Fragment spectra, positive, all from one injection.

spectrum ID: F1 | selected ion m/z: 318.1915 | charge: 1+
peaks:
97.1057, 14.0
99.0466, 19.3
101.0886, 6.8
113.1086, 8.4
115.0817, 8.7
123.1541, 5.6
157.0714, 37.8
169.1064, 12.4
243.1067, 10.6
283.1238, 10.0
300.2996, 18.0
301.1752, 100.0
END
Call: Composition C15H28NO6+; not identified further. A better scan would help confirm this. Some main peaks are unassigned, so the spectrum may be mixed. RT 7.1 min.

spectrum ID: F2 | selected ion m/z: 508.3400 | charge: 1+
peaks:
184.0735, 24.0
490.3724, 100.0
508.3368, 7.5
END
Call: Best ion formula, uncertain: C25H51NO7P+. Some main peaks are unassigned, so the spectrum may be mixed. RT 7.2 min.

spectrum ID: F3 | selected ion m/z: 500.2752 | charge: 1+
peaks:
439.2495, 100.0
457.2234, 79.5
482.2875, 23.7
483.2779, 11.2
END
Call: Composition C23H44NNaO7P+; not identified further. A better scan would help confirm this. RT 7.2 min.

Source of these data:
Mass spectrometer: LTQ Velos ETD
Run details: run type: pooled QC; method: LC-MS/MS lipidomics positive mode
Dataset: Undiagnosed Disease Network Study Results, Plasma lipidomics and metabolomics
